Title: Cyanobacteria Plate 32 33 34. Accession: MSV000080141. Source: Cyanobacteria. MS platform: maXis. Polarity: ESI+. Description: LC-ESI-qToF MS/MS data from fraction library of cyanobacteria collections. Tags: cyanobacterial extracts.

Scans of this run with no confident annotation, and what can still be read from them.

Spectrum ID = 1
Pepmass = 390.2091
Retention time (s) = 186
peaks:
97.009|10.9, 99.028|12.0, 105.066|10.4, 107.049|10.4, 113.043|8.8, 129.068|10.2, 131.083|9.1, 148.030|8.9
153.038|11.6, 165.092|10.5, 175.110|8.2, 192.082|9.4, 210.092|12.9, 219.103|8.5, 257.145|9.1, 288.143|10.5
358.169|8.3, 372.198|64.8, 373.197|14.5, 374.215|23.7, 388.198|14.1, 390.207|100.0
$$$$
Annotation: Mass differences fit H2O to 372.198. Low-mass fragments fit 165.092 C10H13O2+.

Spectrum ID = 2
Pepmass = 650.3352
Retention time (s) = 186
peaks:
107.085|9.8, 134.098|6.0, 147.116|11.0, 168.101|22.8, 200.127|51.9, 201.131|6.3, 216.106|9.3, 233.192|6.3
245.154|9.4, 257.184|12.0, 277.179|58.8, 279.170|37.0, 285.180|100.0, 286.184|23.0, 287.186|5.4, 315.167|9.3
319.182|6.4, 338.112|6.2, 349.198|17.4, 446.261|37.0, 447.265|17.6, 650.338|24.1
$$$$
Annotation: Low-mass fragments fit 147.116 C11H15+, 107.085 C8H11+.

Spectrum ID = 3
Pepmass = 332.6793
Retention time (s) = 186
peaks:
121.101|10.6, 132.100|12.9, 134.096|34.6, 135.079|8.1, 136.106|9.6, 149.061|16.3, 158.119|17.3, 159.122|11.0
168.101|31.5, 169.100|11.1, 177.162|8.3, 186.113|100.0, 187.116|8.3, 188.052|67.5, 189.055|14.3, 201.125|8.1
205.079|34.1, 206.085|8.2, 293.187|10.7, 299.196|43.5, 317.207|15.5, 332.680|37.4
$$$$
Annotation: Low-mass fragments fit 121.101 C9H13+.

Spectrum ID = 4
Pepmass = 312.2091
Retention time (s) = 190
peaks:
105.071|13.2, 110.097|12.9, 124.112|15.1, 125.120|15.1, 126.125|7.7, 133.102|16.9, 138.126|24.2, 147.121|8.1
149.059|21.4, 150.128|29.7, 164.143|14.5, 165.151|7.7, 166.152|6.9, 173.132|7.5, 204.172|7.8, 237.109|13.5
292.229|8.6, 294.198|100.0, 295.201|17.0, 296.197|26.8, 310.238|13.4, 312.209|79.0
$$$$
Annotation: Mass differences fit H2O to 294.198. Low-mass fragments fit 164.143 C11H18N+, 150.128 C10H16N+, 133.102 C10H13+, 124.112 C8H14N+, 110.097 C7H12N+, 105.071 C8H9+. Ranked ion formulas (unconfirmed): C19H26N3O+ (score 0.16, explains 60%).

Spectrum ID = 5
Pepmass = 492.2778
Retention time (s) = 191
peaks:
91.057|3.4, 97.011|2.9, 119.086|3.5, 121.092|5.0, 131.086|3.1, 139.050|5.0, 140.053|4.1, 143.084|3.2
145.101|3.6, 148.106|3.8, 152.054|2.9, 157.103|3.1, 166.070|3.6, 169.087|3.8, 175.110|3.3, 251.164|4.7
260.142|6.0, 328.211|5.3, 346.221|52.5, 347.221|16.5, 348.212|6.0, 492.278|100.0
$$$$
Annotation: Tentative composition C27H42NO5S+.
Fragment ions: 91.057: C4H11S+; 97.011: C5H5S+; 119.086: C9H11+; 131.086: C10H11+; 140.053: C7H10NS+; 145.101: C11H13+; 152.054: C4H10NO5+; 166.070: C5H12NO5+; 251.164: C15H23O3+; 260.142: C19H18N+; 346.221: C21H32NOS+; 347.221: C21H31O4+; 348.212: C21H32O2S+•; 492.278: precursor

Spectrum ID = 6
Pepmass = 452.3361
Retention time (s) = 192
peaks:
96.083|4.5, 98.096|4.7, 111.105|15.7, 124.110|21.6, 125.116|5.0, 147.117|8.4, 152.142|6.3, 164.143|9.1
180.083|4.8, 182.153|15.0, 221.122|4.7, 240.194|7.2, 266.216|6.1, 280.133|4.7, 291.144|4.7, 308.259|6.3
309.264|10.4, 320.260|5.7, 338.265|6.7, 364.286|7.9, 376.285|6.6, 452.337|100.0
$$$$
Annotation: Tentative composition C26H46NO5+. A better scan would help confirm this.
Fragment ions: 98.096: C6H12N+; 147.117: C11H15+; 152.142: C10H18N+; 164.143: C11H18N+; 182.153: C11H20NO+; 240.194: C14H26NO2+; 308.259: C19H34NO2+; 320.260: C20H34NO2+; 364.286: C22H38NO3+; 376.285: C23H38NO3+; 452.337: precursor

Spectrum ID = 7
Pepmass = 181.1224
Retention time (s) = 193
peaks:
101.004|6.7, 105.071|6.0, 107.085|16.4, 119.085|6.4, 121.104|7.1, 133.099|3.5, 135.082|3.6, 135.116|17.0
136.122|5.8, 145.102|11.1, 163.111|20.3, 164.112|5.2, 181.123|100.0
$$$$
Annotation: Likely formula C11H16O2 ([M+H]+, ion C11H17O2+). A better scan would help confirm this.
Fragment ions: 107.085: C8H11+; 119.085: C9H11+; 135.116: C10H15+; 163.111: C11H15O+; 181.123: precursor
Chance of each structure for C11H16O2 [M+H]+: Dihydroactinidiolide, CC1(C)CCCC2(C)OC(=O)C=C12 0.44; 3,6,6-trimethyl-4,5,7,7a-tetrahydro-1-benzofuran-2-one, CC1=C2CCC(C)(C)CC2OC1=O 0.12; 3,4-dimethyl-1-oxaspiro[4.5]dec-3-en-2-one, CC1=C(C)C2(CCCCC2)OC1=O 0.11; 5-(but-3-en-1-yl)-3-propylfuran-2(5H)-one, C=CCCC1C=C(CCC)C(=O)O1 0.03; other 0.30

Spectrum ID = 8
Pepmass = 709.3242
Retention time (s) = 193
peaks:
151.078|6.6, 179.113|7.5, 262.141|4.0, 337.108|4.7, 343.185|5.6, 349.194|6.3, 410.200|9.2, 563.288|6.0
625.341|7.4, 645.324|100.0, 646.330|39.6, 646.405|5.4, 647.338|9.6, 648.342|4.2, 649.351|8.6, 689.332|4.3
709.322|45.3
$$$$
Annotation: Tentative composition C35H50N4NaO8S+. Another ion of the same compound would help confirm this.
Fragment ions: 151.078: C6H15O2S+; 179.113: C5H15N4O3+; 410.200: C21H32NO5S+; 647.338: C34H48N4NaO7+; 709.322: precursor

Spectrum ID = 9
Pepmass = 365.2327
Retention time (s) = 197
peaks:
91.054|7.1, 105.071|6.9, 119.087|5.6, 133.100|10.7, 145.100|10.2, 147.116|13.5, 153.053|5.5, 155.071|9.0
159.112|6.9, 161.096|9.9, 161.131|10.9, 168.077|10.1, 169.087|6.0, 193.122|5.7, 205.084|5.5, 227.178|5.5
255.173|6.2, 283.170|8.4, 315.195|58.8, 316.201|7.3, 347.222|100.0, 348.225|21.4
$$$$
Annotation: Likely formula C21H32O5 ([M+H]+, ion C21H33O5+).
Fragment ions: 91.054: C7H7+; 105.071: C8H9+; 145.100: C11H13+; 147.116: C11H15+; 155.071: C8H11O3+; 161.096: C11H13O+; 168.077: C9H12O3+•; 169.087: C9H13O3+; 193.122: C12H17O2+; 227.178: C17H23+; 255.173: C18H23O+; 283.170: C19H23O2+; 315.195: C20H27O3+; 347.222: C21H31O4+

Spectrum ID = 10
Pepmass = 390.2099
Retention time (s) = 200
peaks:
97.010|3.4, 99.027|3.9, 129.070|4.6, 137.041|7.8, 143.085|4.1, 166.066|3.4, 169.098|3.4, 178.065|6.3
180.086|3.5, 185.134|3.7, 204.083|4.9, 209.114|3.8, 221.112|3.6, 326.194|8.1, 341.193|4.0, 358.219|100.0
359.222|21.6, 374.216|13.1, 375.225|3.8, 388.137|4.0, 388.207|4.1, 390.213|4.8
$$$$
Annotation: Tentative composition C22H32NO3S+. A better scan would help confirm this.

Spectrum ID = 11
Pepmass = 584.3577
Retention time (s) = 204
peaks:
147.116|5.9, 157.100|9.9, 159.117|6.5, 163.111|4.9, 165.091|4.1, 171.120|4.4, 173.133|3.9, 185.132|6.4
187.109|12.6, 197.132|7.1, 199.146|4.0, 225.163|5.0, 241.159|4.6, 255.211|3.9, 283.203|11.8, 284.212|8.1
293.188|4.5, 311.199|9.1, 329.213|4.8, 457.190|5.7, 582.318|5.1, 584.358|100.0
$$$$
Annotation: Low-mass fragments fit 173.133 C13H17+, 159.117 C12H15+, 147.116 C11H15+.

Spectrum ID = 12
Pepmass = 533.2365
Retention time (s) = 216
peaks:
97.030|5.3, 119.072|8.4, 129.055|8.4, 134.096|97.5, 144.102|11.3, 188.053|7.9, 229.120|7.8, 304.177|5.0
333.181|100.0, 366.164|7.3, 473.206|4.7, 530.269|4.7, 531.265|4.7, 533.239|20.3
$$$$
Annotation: Tentative composition C26H38NaO10+. A better scan would help confirm this.

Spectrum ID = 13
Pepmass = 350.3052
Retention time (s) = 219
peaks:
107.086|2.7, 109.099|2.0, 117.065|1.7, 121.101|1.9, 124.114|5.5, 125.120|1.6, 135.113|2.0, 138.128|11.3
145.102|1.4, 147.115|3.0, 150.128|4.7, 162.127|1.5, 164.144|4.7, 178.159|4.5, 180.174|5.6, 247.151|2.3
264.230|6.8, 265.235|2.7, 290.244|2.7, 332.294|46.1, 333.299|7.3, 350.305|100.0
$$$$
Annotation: Likely formula C22H39NO2 ([M+H]+, ion C22H40NO2+).
Fragment ions: 107.086: C8H11+; 121.101: C9H13+; 138.128: C9H16N+; 150.128: C10H16N+; 164.144: C11H18N+; 178.159: C12H20N+; 180.174: C12H22N+; 332.294: C22H38NO+; 350.305: precursor

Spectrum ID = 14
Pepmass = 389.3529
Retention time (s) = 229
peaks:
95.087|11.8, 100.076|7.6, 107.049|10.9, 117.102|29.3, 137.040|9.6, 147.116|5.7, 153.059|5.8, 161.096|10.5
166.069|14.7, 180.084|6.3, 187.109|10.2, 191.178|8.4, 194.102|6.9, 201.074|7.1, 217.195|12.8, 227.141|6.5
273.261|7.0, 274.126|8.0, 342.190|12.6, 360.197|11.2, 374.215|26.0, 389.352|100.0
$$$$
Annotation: Tentative composition C25H45N2O+.

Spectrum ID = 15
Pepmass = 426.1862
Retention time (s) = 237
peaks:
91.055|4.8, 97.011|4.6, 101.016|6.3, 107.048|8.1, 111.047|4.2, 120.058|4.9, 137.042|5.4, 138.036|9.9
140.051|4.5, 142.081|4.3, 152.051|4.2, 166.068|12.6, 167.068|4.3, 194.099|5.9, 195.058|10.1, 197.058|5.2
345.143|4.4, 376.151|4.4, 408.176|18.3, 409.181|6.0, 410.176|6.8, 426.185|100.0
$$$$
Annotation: Mass differences fit H2O to 408.176. Low-mass fragments fit 91.055 C7H7+. Commonly read as 91.055 (benzyl or tropylium), though other structures fit. Ranked ion formulas (unconfirmed): C23H28N3O3S+ (score 0.18, explains 82%).

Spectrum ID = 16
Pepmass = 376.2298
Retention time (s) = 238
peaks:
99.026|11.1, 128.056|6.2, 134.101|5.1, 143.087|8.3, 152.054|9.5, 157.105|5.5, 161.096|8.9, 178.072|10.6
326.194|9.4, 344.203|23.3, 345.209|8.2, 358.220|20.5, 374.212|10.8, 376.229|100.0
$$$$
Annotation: Likely formula C22H33NO2S ([M+H]+, ion C22H34NO2S+). A better scan would help confirm this.
Fragment ions: 99.026: C5H7S+; 157.105: C9H17S+; 161.096: C11H13O+; 326.194: C21H28NS+; 344.203: C21H30NOS+; 358.220: C22H32NOS+; 376.229: precursor

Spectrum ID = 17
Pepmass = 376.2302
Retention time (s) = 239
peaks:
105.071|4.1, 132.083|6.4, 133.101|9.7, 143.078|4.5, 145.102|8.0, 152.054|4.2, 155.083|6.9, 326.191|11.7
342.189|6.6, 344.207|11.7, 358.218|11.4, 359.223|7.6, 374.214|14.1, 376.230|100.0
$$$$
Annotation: The ion is C22H34NO2S+. A better scan would help confirm this.

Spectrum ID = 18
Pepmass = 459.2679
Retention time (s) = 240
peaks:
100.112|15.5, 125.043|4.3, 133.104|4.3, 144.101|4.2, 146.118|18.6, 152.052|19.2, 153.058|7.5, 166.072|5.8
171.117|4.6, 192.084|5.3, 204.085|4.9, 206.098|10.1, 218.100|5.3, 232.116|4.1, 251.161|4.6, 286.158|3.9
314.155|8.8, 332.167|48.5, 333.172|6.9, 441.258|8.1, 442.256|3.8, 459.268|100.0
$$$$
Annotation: Tentative composition C26H39N2O3S+.
Fragment ions: 100.112: C6H14N+; 125.043: C7H9S+; 133.104: C7H17S+; 146.118: C7H16NO2+; 152.052: C8H10NS+; 171.117: C13H15+; 192.084: C11H14NS+; 204.085: C12H14NS+; 218.100: C13H16NS+; 232.116: C14H18NS+; 314.155: C19H24NOS+; 332.167: C19H26NO2S+; 441.258: C26H37N2O2S+; 459.268: precursor

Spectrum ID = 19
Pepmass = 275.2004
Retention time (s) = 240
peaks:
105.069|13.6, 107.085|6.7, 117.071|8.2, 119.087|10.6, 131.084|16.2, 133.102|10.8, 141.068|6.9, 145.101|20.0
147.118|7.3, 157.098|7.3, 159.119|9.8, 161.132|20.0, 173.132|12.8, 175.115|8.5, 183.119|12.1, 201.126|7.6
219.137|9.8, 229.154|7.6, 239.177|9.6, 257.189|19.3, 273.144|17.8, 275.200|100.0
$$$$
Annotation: The ion is C18H27O2+.

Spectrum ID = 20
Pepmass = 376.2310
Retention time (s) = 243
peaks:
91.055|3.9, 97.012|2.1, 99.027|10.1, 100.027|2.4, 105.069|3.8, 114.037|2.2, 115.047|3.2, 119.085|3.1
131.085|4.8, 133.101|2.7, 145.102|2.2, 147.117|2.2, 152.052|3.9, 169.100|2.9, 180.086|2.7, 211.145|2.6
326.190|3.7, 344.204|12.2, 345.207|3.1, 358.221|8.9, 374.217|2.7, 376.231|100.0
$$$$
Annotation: Likely formula C22H33NO2S ([M+H]+, ion C22H34NO2S+).
Fragment ions: 97.012: C5H5S+; 99.027: C5H7S+; 105.069: C8H9+; 114.037: C5H8NS+; 119.085: C9H11+; 131.085: C10H11+; 133.101: C10H13+; 145.102: C11H13+; 147.117: C11H15+; 152.052: C8H10NS+; 169.100: C13H13+; 344.204: C21H30NOS+; 358.221: C22H32NOS+; 376.231: precursor

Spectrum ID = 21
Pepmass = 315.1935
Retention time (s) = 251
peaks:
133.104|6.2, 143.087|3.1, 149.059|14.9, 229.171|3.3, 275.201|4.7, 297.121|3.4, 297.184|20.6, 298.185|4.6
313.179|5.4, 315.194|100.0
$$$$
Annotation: Tentative composition C18H28NaO3+.
Fragment ions: 149.059: C9H9O2+; 275.201: C18H27O2+; 297.184: C18H26NaO2+; 315.194: precursor
Chance of each structure for C18H28O3 [M+Na]+: 2-nonyl-3,4-dihydro-2H-chromene-4,7-diol, CCCCCCCCCC1CC(O)c2ccc(O)cc2O1 0.10; other 0.90

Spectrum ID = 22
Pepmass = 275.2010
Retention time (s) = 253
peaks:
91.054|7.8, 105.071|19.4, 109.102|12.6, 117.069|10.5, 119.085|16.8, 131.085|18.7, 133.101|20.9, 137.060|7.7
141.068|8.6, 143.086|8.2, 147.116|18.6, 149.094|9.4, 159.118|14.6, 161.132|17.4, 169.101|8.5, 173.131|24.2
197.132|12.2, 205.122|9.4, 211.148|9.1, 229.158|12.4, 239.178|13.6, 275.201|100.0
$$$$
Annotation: The ion is C18H27O2+.
Fragment ions: 91.054: C7H7+; 105.071: C8H9+; 109.102: C8H13+; 117.069: C9H9+; 119.085: C9H11+; 131.085: C10H11+; 133.101: C10H13+; 137.060: C8H9O2+; 143.086: C11H11+; 147.116: C11H15+; 161.132: C12H17+; 197.132: C15H17+; 205.122: C13H17O2+; 211.148: C16H19+; 229.158: C16H21O+; 239.178: C18H23+; 275.201: precursor
